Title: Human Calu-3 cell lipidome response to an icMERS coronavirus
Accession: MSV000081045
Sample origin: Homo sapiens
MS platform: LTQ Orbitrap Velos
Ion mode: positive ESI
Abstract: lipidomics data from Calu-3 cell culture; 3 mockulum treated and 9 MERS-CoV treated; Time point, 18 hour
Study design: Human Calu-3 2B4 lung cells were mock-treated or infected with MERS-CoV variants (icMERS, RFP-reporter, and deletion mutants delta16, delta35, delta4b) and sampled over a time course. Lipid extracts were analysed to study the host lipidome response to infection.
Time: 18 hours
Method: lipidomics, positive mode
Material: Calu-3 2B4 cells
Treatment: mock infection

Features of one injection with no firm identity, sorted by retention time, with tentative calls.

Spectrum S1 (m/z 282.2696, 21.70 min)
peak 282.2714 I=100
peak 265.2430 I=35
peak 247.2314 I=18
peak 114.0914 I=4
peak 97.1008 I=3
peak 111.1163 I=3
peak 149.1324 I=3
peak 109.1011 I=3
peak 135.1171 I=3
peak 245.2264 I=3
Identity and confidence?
Neutral losses: NH3 to 265.2430.

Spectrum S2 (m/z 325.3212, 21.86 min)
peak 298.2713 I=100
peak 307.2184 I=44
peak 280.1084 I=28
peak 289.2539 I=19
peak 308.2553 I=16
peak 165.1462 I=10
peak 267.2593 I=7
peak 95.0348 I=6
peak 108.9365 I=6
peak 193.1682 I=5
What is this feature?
Composition C20H41N2O+; not identified further. This scan alone may not settle the call. Some main peaks are unassigned, so the spectrum may be mixed.

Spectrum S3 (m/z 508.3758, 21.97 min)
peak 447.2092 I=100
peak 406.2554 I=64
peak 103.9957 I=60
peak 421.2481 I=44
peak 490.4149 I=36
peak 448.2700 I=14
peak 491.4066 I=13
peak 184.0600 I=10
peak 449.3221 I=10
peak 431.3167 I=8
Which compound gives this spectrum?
Best ion formula, uncertain: C26H55NO6P+. This scan alone may not settle the call. Some main peaks are unassigned, so the spectrum may be mixed.

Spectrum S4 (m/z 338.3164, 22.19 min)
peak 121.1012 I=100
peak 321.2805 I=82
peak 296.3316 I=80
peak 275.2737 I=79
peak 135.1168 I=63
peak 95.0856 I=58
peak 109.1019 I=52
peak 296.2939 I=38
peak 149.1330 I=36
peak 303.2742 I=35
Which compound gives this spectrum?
By mass alone: 149.1330 C11H17+, 135.1168 C10H15+, 121.1012 C9H13+, 109.1019 C8H13+, 95.0856 C7H11+.

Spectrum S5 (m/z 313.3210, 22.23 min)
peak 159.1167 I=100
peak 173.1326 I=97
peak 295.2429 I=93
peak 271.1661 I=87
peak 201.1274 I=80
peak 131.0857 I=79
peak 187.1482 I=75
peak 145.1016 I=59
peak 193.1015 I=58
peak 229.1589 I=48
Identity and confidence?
Best ion formula, uncertain: C19H41N2O+. This scan alone may not settle the call.

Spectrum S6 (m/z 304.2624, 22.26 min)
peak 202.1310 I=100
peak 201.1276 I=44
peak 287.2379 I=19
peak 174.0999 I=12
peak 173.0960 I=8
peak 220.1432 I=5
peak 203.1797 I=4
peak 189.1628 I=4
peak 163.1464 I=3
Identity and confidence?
Composition C20H34NO+; not identified further. This scan alone may not settle the call.

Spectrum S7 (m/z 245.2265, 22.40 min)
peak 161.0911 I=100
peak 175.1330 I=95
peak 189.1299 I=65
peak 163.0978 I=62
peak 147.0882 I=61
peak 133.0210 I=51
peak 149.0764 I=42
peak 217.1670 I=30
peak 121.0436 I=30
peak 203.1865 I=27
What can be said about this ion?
Best ion formula, uncertain: C18H29+. Another ion of the same compound would help confirm this. Some main peaks are unassigned, so the spectrum may be mixed.

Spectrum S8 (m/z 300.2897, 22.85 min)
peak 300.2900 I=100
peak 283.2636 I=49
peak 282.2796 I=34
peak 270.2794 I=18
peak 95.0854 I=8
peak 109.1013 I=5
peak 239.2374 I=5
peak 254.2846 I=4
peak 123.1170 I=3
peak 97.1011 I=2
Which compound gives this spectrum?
[M+H]+ of C18H37NO2; probably Palmitoylethanolamide, CCCCCCCCCCCCCCCC(=O)NCCO or a near isomer. Class: Organonitrogen compounds. Estimated probability 0.72.
Annotated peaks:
- 95.0854 = C7H11+
- 97.1011 = C7H13+
- 109.1013 = C8H13+
- 123.1170 = C9H15+
- 239.2374 = C16H31O+ (C2H7NO lost)
- 254.2846 = C17H36N+ (CH2O2 lost)
- 270.2794 = C17H36NO+ (CH2O lost)
- 282.2796 = C18H36NO+ (H2O lost)
- 283.2636 = C18H35O2+ (NH3 lost)
- 300.2900 = C18H38NO2+ (precursor)
Candidates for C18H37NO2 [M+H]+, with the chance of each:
- Palmitoylethanolamide, CCCCCCCCCCCCCCCC(=O)NCCO, p=72%
- 2-aminoethyl hexadecanoate, CCCCCCCCCCCCCCCC(=O)OCCN, p=4%
- something else, p=24%

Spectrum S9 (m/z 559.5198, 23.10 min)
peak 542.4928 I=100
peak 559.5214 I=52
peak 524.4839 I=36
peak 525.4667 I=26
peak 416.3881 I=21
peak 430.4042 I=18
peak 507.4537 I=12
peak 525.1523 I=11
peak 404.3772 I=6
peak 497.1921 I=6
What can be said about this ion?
Best ion formula, uncertain: C36H67N2O2+. Estimated probability 0.81.
Annotated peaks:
- 416.3881 = C28H50NO+
- 430.4042 = C29H52NO+
- 524.4839 = C36H62NO+ (H2O + NH3 lost)
- 542.4928 = C36H64NO2+ (NH3 lost)
- 559.5214 = C36H67N2O2+ (precursor)

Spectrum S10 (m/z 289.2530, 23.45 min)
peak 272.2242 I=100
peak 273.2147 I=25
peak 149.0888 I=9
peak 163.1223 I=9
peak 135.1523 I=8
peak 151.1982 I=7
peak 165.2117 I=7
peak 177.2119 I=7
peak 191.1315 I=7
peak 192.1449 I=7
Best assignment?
Composition C20H33O+; not identified further. This scan alone may not settle the call.

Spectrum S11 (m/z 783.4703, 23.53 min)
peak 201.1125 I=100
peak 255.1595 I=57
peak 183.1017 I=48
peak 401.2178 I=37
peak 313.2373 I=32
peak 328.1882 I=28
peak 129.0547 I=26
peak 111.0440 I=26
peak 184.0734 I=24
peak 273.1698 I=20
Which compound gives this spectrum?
By mass alone: 129.0547 C6H9O3+, 111.0440 C6H7O2+.

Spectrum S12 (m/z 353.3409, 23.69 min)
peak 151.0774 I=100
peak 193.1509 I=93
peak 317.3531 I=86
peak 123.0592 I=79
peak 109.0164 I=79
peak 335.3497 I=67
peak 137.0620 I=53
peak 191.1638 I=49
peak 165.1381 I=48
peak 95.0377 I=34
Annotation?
Composition C23H45O2+; not identified further. This scan alone may not settle the call. Some main peaks are unassigned, so the spectrum may be mixed.

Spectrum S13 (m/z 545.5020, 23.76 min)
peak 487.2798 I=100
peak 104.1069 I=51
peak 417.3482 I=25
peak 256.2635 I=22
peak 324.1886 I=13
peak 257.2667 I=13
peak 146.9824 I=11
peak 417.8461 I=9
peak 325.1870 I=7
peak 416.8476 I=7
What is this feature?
Best ion formula, uncertain: C33H66N2NaO2+. Another ion of the same compound would help confirm this. Some main peaks are unassigned, so the spectrum may be mixed.

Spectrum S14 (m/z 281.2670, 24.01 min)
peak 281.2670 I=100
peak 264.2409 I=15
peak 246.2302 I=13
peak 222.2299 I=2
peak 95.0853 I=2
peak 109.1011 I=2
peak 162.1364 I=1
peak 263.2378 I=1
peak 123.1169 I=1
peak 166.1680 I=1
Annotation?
Composition C18H34NO+; not identified further. The selected precursor is its M+1 isotope peak.

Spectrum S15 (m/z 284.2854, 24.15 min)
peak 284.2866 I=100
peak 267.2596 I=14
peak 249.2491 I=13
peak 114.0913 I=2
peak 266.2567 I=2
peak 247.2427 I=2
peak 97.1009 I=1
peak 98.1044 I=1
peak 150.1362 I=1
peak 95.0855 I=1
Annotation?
Neutral losses: NH3 to 267.2596, H2O + NH3 to 249.2491.

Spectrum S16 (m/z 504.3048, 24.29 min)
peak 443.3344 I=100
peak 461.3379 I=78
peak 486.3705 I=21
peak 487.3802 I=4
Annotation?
Best ion formula, uncertain: C23H48NNaO7P+. This scan alone may not settle the call.

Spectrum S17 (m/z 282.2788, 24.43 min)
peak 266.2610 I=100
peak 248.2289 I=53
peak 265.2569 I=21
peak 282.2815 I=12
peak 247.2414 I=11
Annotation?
Best ion formula, uncertain: C18H36NO+. Estimated probability 0.87.
Annotated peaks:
- 247.2414 = C18H31+ (H2O + NH3 lost)
- 282.2815 = C18H36NO+ (precursor)

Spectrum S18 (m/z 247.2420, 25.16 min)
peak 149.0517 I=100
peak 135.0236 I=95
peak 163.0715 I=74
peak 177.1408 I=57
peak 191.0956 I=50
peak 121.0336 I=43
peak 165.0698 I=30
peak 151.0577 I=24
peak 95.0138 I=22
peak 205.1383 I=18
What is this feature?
Composition C18H31+; not identified further. This scan alone may not settle the call. Some main peaks are unassigned, so the spectrum may be mixed.

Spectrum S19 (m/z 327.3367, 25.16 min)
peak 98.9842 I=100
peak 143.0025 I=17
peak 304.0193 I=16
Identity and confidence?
Composition C20H43N2O+; not identified further. This scan alone may not settle the call.

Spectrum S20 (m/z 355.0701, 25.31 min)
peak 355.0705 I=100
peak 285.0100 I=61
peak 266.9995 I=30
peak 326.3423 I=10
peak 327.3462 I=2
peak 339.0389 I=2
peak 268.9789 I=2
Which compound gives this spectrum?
Likely siloxane background ion. Estimated probability 0.95.

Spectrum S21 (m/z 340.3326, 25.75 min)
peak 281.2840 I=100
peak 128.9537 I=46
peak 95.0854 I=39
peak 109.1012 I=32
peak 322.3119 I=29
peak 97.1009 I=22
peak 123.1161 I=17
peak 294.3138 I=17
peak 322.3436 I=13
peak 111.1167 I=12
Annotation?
By mass alone: 111.1167 C8H15+, 109.1012 C8H13+, 97.1009 C7H13+, 95.0854 C7H11+.

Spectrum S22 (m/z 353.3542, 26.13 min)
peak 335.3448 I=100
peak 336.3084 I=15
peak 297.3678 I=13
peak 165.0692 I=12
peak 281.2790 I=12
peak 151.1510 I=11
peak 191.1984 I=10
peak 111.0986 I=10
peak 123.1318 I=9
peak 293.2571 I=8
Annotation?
Best ion formula, uncertain: C22H45N2O+. This scan alone may not settle the call.

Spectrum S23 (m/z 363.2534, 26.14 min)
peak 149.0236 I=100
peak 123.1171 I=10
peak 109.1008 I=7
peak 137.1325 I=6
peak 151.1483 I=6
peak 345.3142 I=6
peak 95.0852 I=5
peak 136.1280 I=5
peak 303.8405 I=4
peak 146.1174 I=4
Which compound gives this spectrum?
[M+H]+ of C22H34O4; a weak lead is Diheptyl phthalate, CCCCCCCOC(=O)c1ccccc1C(=O)OCCCCCCC or something close to it. Class: Benzene and substituted derivatives. This scan alone may not settle the call. Estimated probability 0.59.
Annotated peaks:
- 95.0852 = C7H11+
- 109.1008 = C8H13+
- 123.1171 = C9H15+
- 137.1325 = C10H17+
- 149.0236 = C8H5O3+
- 151.1483 = C11H19+
Candidates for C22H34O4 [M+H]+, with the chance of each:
- Diheptyl phthalate, CCCCCCCOC(=O)c1ccccc1C(=O)OCCCCCCC, p=28%
- Diisoheptyl phthalate, CC(C)CCCCOC(=O)c1ccccc1C(=O)OCCCCC(C)C, p=7%
- something else, p=65%

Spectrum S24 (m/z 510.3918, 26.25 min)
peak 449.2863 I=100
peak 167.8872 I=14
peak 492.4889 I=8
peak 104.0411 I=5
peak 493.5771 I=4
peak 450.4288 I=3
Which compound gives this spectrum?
Best ion formula, uncertain: C26H57NO6P+. Some main peaks are unassigned, so the spectrum may be mixed.

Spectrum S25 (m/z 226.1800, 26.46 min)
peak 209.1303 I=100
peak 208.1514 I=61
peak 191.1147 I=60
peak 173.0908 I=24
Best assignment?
Best ion formula, uncertain: C13H24NO2+. This scan alone may not settle the call. Some main peaks are unassigned, so the spectrum may be mixed.

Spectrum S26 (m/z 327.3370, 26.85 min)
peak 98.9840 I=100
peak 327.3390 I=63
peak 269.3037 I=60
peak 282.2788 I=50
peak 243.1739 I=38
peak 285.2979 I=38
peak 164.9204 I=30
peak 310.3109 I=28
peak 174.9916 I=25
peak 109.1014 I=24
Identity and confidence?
Neutral losses: NH3 to 310.3109, C2H7N to 282.2788. By mass alone: 109.1014 C8H13+.

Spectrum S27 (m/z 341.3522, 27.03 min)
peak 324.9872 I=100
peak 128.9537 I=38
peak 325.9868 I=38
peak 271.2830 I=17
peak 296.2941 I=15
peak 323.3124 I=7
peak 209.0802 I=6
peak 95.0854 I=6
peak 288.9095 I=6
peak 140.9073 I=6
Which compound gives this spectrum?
Neutral losses: C2H7N to 296.2941. By mass alone: 95.0854 C7H11+.

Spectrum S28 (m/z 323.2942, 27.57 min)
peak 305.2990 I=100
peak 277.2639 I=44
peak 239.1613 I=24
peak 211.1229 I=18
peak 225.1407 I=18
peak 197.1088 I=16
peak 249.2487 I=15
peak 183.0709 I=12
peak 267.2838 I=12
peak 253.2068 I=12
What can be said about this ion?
Composition C21H39O2+; not identified further. This scan alone may not settle the call. Some main peaks are unassigned, so the spectrum may be mixed.

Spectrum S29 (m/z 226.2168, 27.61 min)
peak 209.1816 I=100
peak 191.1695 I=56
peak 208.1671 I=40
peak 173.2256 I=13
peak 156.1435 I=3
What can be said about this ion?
Composition C14H28NO+; not identified further. This scan alone may not settle the call. Some main peaks are unassigned, so the spectrum may be mixed.

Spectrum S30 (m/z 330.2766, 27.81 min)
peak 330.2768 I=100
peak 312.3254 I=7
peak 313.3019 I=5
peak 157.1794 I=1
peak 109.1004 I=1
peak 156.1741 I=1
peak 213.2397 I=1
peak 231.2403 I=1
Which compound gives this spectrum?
Composition C20H37NNaO+; not identified further. Another ion of the same compound would help confirm this.

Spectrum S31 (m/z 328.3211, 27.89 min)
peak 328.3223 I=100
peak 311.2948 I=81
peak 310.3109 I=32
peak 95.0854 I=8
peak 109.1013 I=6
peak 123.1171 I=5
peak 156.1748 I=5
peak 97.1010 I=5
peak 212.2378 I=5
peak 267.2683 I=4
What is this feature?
[M+H]+ of C20H41NO2; probably NAE 18:0, CCCCCCCCCCCCCCCCCC(=O)NCCO or a near isomer. Class: Organonitrogen compounds. Estimated probability 0.70.
Annotated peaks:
- 95.0854 = C7H11+
- 97.1010 = C7H13+
- 109.1013 = C8H13+
- 123.1171 = C9H15+
- 156.1748 = C10H22N+
- 212.2378 = C14H30N+
- 267.2683 = C18H35O+ (C2H7NO lost)
- 310.3109 = C20H40NO+ (H2O lost)
- 311.2948 = C20H39O2+ (NH3 lost)
- 328.3223 = C20H42NO2+ (precursor)
Candidates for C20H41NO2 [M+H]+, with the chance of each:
- NAE 18:0, CCCCCCCCCCCCCCCCCC(=O)NCCO, p=70%
- something else, p=30%

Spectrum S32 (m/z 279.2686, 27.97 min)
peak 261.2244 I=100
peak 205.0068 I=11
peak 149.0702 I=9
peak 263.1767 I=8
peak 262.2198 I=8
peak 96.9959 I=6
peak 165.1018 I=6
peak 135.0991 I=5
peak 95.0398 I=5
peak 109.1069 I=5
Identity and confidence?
Composition C19H35O+; not identified further. This scan alone may not settle the call. Some main peaks are unassigned, so the spectrum may be mixed.

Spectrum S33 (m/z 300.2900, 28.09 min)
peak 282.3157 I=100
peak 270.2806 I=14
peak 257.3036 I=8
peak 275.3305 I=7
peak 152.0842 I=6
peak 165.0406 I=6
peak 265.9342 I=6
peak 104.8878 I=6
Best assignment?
Composition C18H38NO2+; not identified further.

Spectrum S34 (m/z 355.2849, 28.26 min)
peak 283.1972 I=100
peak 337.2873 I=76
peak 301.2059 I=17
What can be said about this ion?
Composition C21H39O4+; not identified further. This scan alone may not settle the call. Some main peaks are unassigned, so the spectrum may be mixed.
